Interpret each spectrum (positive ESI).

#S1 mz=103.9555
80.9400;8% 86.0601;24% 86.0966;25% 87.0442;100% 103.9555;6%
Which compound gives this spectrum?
Unassigned. It comes off at 14.4 min.

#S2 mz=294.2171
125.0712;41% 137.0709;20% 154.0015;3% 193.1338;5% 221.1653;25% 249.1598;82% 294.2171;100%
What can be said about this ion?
Neutral losses: C2H7N to 249.1598. Formula candidates: C16H28N3O2+, score 0.65. If C16H28N3O2+: peaks explained: 249.1598 C14H21N2O2+, 221.1653 C13H21N2O+, 193.1338 C11H17N2O+, 137.0709 C7H9N2O+, 125.0712 C6H9N2O+. It comes off at 14.4 min.

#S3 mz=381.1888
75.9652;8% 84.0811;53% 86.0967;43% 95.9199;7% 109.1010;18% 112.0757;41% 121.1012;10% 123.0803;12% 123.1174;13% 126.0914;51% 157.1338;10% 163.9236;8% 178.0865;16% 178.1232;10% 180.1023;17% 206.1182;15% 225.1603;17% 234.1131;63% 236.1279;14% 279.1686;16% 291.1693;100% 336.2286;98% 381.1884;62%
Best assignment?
By mass alone: 157.1338 C8H17N2O+, 126.0914 C7H12NO+, 123.1174 C9H15+, 121.1012 C9H13+, 112.0757 C6H10NO+, 109.1010 C8H13+, 86.0967 C5H12N+, 84.0811 C5H10N+. Commonly read as 86.0967 (leucine or isoleucine immonium), 84.0811 (lysine or pipecolate immonium), though other structures fit. It comes off at 14.4 min.

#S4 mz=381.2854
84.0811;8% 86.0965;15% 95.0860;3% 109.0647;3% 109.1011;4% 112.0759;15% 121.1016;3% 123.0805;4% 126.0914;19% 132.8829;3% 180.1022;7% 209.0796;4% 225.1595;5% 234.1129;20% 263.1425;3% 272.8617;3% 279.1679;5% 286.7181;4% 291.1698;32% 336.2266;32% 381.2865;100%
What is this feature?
Ion formula probably C20H37N4O3+. A better scan would help confirm this. It comes off at 14.5 min.

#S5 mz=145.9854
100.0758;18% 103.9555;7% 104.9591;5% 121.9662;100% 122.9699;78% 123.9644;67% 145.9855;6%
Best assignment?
Likely inorganic or metal-containing ion. It comes off at 14.5 min.

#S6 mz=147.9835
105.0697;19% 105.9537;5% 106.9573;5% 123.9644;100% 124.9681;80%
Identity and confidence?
Likely inorganic or metal-containing ion. It comes off at 14.5 min.

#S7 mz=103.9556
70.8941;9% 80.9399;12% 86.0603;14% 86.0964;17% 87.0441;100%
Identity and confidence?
No annotation. It comes off at 14.6 min.

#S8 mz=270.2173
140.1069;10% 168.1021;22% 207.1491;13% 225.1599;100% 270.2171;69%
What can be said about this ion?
Likely formula C14H27N3O2 ([M+H]+, ion C14H28N3O2+). It comes off at 14.6 min.
Assigned peaks: 270.2171 C14H28N3O2+ (precursor); 225.1599 C12H21N2O2+ loss of C2H7N; 207.1491 C12H19N2O+ loss of C2H9NO; 168.1021 C9H14NO2+ loss of C5H14N2; 140.1069 C8H14NO+ loss of C6H14N2O

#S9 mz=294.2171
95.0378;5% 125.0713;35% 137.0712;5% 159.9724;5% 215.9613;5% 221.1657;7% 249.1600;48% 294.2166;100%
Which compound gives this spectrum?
Neutral losses: C2H7N to 249.1600. Formula candidates: C16H28N3O2+, score 0.52. If C16H28N3O2+: fragment formulas: 249.1600 C14H21N2O2+, 221.1657 C13H21N2O+, 137.0712 C7H9N2O+, 125.0713 C6H9N2O+. It comes off at 14.6 min.

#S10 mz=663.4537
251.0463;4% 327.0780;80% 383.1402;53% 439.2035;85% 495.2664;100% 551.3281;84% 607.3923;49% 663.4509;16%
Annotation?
Neutral losses: C4H8 to 607.3923. Formula candidates: C42H64O4P+, score 0.58. Top candidate: [M+H]+ of C42H63O4P. If C42H64O4P+: main product ions: 607.3923 C38H56O4P+, 551.3281 C34H48O4P+, 495.2664 C30H40O4P+, 439.2035 C26H32O4P+, 383.1402 C22H24O4P+, 327.0780 C18H16O4P+, 251.0463 C12H12O4P+. It comes off at 14.7 min.

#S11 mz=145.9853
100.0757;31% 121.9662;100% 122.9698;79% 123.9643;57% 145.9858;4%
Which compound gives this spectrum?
Likely inorganic or metal-containing ion. It comes off at 14.7 min.

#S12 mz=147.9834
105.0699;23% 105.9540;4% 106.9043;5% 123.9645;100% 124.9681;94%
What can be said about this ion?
Likely inorganic or metal-containing ion. It comes off at 14.8 min.

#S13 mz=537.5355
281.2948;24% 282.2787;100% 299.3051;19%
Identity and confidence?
Likely N-[2-(hexadecanoylamino)ethyl]hexadecanamide, CCCCCCCCCCCCCCCC(=O)NCCNC(=O)CCCCCCCCCCCCCCC or a close isomer (C34H68N2O2, [M+H]+). Class: Fatty Acyls. It comes off at 14.9 min.
Chance of each structure for C34H68N2O2 [M+H]+: N-[2-(hexadecanoylamino)ethyl]hexadecanamide, CCCCCCCCCCCCCCCC(=O)NCCNC(=O)CCCCCCCCCCCCCCC: 73%; 2-hexyl-N-[2-(2-hexyldecanoylamino)ethyl]decanamide, CCCCCCCCC(CCCCCC)C(=O)NCCNC(=O)C(CCCCCC)CCCCCCCC: 4%; none of these: 23%
Assigned peaks: 299.3051 C18H39N2O+; 282.2787 C18H36NO+; 281.2948 C18H37N2+

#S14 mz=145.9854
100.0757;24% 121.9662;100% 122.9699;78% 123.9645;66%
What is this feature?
Likely inorganic or metal-containing ion. It comes off at 14.9 min.

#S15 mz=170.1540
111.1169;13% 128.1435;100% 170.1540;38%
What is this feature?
Likely formula C10H19NO ([M+H]+, ion C10H20NO+). It comes off at 14.9 min.
Assigned peaks: 170.1540 C10H20NO+ (precursor); 128.1435 C8H18N+ loss of C2H2O; 111.1169 C8H15+ loss of C2H5NO

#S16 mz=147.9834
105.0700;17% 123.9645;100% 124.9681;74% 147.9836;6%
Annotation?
Likely inorganic or metal-containing ion. It comes off at 15.0 min.

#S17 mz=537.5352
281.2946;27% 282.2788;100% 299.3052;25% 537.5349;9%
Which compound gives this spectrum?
Likely N-[2-(hexadecanoylamino)ethyl]hexadecanamide, CCCCCCCCCCCCCCCC(=O)NCCNC(=O)CCCCCCCCCCCCCCC or a close isomer (C34H68N2O2, [M+H]+). Class: Fatty Acyls. It comes off at 15.1 min.
Chance of each structure for C34H68N2O2 [M+H]+: N-[2-(hexadecanoylamino)ethyl]hexadecanamide, CCCCCCCCCCCCCCCC(=O)NCCNC(=O)CCCCCCCCCCCCCCC: 73%; 2-hexyl-N-[2-(2-hexyldecanoylamino)ethyl]decanamide, CCCCCCCCC(CCCCCC)C(=O)NCCNC(=O)C(CCCCCC)CCCCCCCC: 4%; none of these: 23%
Assigned peaks: 537.5349 C34H69N2O2+ (precursor); 299.3052 C18H39N2O+; 282.2788 C18H36NO+; 281.2946 C18H37N2+

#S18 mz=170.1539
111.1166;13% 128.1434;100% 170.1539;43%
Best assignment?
Likely formula C10H19NO ([M+H]+, ion C10H20NO+). It comes off at 15.1 min.
Assigned peaks: 170.1539 C10H20NO+ (precursor); 128.1434 C8H18N+ loss of C2H2O; 111.1166 C8H15+ loss of C2H5NO

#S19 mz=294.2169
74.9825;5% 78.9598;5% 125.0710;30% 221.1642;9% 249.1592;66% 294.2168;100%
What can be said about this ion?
Neutral losses: C2H7N to 249.1592. By mass alone: 125.0710 C6H9N2O+. Formula candidates: C16H28N3O2+, score 0.20. It comes off at 15.1 min.

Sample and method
Instrument: Q Exactive
Run type: blank
Method: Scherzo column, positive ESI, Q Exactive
Project: Tomato Endophyte Positive Mode
Keywords: Tomato, Endophyte
